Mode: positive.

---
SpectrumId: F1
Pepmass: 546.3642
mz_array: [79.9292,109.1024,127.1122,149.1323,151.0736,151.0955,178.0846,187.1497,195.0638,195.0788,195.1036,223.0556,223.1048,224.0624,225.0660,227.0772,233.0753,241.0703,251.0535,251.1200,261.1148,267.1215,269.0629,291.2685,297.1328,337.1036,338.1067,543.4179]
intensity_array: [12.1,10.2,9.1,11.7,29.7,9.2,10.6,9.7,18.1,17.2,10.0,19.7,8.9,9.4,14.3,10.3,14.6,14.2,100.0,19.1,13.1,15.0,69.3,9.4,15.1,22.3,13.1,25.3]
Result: Ion formula probably C28H52NO9+. This scan alone may not settle the call. tR 543 s.

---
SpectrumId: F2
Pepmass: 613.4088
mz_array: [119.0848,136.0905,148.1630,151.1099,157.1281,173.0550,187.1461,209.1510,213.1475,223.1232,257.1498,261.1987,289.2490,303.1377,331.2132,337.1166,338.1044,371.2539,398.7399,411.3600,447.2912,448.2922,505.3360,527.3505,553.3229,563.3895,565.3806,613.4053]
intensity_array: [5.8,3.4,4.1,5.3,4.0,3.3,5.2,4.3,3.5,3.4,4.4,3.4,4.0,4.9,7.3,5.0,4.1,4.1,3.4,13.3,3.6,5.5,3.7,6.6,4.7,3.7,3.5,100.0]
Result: Ion formula probably C35H58NaO7+. This scan alone may not settle the call. tR 497 s.

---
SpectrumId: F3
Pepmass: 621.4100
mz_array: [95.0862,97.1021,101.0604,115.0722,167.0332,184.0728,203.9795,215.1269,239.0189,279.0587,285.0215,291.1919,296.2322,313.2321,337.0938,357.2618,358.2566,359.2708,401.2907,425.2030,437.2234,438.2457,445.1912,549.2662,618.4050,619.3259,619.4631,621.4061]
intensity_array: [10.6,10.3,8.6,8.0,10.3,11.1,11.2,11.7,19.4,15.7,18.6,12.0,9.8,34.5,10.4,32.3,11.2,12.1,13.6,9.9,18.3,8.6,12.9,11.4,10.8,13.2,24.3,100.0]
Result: No confident formula. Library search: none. tR 539 s.

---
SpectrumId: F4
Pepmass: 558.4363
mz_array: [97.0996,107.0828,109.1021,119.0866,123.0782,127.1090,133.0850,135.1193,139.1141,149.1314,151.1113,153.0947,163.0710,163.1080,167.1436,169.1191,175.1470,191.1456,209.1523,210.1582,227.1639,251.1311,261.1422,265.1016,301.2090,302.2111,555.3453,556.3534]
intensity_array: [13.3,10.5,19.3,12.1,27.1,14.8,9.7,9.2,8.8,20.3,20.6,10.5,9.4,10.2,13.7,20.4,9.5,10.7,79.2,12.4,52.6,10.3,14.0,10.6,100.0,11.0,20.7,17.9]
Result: Low-mass fragments fit 151.1113 C10H15O+, 149.1314 C11H17+. No confident formula. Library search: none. tR 533 s.

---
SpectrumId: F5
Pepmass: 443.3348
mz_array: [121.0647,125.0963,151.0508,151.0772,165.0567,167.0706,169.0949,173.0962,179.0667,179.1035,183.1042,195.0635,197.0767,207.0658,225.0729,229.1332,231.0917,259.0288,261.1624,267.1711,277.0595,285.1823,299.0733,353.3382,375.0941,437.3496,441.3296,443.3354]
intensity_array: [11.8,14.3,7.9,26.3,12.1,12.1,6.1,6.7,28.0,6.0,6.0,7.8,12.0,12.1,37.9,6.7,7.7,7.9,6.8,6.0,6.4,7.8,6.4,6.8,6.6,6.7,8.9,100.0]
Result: Low-mass fragments fit 167.0706 C9H11O3+, 125.0963 C8H13O+, 121.0647 C8H9O+. No confident formula. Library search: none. tR 493 s.

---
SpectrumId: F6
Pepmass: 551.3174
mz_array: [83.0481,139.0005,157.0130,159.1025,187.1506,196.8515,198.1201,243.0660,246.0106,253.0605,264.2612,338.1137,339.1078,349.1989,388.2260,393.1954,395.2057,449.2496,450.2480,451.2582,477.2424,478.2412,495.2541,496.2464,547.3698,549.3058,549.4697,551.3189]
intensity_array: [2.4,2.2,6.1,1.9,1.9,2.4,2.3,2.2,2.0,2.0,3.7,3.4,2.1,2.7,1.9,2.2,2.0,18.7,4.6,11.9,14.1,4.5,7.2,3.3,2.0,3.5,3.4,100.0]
ion: ["C5H7O+","C4H4NaO4+","C6H5O5+",null,null,null,null,null,null,null,null,null,null,null,null,null,"C21H31O7+","C23H38NaO7+",null,null,"C24H38NaO8+",null,"C24H40NaO9+",null,null,null,null,"precursor"]
Result: Ion C28H48NaO9+, likely [M+Na]+ of C28H48O9; structure open. Another ion of the same compound would help confirm this. tR 523 s.

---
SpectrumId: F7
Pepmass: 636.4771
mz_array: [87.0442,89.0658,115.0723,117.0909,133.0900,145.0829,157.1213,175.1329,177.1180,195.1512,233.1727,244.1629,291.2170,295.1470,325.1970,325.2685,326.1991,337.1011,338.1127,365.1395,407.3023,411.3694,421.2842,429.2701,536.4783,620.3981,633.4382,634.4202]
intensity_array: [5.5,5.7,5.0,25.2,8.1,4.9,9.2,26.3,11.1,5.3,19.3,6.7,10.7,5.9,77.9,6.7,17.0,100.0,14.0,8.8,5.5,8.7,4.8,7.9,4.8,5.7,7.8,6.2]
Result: Low-mass fragments fit 117.0909 C6H13O2+, 87.0442 C4H7O2+. No confident formula. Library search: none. tR 508 s.

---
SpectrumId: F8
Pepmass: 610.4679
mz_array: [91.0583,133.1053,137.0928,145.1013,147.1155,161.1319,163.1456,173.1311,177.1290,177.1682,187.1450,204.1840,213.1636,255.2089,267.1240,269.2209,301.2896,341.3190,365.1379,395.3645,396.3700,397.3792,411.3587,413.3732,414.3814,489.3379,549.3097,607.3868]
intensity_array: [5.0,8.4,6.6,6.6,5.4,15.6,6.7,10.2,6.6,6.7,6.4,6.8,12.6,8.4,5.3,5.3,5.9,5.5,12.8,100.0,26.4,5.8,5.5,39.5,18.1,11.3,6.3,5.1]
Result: The ion is C35H64NO7+. This scan alone may not settle the call. tR 506 s.

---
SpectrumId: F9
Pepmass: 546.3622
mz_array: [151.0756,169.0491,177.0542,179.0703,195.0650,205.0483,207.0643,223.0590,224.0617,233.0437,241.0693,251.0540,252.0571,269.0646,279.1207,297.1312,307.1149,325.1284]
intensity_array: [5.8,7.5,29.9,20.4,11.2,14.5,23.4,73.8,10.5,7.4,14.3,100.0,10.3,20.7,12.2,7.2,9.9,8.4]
ion: ["C9H11O2+","C8H9O4+","C10H9O3+","C10H11O3+","C10H11O4+","C11H9O4+","C11H11O4+","C11H11O5+",null,"C12H9O5+","C11H13O6+","C12H11O6+",null,"C12H13O7+","C15H19O5+","C15H21O6+",null,null]
Result: Ion C28H52NO9+, likely [M+NH4]+ of C28H48O9; structure open. tR 526 s.

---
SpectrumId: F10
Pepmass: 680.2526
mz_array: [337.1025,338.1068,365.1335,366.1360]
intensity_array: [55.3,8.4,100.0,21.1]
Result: Tentative formulas, best first: C30H43NNaO15+ (score 0.10, explains 73%). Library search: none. tR 530 s.

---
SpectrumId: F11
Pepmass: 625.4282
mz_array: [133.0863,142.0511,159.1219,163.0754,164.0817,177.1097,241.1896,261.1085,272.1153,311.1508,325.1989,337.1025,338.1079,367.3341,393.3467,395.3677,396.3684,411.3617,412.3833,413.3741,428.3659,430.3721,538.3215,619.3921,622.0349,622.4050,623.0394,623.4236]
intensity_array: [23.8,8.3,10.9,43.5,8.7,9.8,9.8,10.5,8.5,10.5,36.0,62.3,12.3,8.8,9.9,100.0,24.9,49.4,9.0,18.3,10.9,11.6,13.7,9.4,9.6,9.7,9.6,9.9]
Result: Low-mass fragments fit 133.0863 C6H13O3+. No confident formula. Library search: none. tR 492 s.

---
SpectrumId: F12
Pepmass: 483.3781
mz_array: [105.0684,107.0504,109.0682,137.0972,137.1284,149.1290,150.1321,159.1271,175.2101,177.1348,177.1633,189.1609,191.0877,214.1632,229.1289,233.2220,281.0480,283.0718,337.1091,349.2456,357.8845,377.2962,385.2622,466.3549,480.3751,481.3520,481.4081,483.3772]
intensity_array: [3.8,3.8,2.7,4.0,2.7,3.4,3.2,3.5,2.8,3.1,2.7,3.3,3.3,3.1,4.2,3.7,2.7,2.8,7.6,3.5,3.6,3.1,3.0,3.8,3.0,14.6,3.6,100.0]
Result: Ion formula probably C30H52NaO3+. This scan alone may not settle the call. tR 536 s.

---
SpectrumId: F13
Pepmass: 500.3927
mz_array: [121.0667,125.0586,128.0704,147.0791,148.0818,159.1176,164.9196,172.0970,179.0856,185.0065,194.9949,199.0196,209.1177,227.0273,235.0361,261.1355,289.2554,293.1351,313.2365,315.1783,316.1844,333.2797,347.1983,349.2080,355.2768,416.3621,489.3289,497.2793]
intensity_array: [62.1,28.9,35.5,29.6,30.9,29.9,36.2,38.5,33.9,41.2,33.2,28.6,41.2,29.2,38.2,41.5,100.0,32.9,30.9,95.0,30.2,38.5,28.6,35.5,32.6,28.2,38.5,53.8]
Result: Low-mass fragments fit 172.0970 C8H14NO3+, 128.0704 C6H10NO2+. No confident formula. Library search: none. tR 501 s.

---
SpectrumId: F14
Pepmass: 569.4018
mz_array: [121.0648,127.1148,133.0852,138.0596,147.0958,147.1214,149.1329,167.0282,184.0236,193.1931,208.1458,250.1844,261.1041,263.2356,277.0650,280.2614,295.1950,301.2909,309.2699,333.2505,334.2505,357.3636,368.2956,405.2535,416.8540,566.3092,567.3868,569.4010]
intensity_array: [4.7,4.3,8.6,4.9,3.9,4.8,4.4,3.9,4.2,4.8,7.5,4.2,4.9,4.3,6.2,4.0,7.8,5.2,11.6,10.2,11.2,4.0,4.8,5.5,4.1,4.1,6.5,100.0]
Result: Ion formula probably C30H58NaO8+. Another ion of the same compound would help confirm this. tR 538 s.

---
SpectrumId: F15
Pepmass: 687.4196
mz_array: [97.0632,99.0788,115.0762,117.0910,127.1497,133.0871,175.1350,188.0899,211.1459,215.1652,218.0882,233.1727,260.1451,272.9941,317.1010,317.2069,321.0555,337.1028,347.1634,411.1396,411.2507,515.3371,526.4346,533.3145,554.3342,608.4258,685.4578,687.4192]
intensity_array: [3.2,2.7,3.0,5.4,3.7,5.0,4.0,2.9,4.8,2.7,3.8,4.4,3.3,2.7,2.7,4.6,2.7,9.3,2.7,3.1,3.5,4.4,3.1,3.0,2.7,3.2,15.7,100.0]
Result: Low-mass fragments fit 117.0910 C6H13O2+. No confident formula. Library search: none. tR 537 s.

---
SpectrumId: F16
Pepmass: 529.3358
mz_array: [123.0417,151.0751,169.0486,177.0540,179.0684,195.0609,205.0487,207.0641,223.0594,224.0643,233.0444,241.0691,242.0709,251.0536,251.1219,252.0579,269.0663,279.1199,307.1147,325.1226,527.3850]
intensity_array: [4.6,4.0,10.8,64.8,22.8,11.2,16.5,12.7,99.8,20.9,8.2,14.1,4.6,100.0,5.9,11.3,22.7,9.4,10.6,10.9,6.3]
ion: [null,"C9H11O2+","C8H9O4+","C10H9O3+",null,null,"C11H9O4+","C11H11O4+","C11H11O5+",null,"C12H9O5+","C11H13O6+",null,"C12H11O6+",null,null,null,null,null,null,null]
Result: Ion formula probably C28H49O9+. Another ion of the same compound would help confirm this. tR 526 s.

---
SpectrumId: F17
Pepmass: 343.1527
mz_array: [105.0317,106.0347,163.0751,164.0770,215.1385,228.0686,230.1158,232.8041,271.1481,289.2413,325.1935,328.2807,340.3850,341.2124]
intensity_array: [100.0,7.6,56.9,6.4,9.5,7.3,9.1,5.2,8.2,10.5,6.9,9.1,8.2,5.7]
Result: The ion is C20H23O5+. Much of the strong signal is not assigned to this ion. tR 541 s.

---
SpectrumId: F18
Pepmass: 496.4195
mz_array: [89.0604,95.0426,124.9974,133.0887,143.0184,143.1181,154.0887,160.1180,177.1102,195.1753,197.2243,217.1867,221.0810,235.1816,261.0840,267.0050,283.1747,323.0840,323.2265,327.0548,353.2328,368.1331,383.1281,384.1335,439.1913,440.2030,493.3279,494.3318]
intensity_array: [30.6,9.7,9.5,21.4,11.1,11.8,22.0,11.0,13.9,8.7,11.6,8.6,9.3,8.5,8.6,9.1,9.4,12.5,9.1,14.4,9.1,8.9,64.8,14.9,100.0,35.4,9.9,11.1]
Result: Ion formula probably C26H58NO7+. Much of the strong signal is not assigned to this ion. tR 498 s.

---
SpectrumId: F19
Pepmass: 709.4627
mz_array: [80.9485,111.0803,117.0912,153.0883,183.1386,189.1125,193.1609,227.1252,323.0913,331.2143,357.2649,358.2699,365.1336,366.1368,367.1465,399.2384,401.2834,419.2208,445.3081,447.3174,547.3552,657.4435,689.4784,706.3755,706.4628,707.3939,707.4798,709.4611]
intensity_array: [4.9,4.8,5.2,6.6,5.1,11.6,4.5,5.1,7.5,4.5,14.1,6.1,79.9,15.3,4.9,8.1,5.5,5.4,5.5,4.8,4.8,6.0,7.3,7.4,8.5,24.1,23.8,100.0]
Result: Low-mass fragments fit 117.0912 C6H13O2+, 111.0803 C7H11O+. No confident formula. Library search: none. tR 534 s.

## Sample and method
Sample origin: Homo sapiens
Acquired on: maXis
Study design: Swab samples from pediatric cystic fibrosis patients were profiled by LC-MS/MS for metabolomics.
Method: maXis LC-MS/MS
Clinical group: pediatric cystic fibrosis
Project: Pediatric CF samples
MassIVE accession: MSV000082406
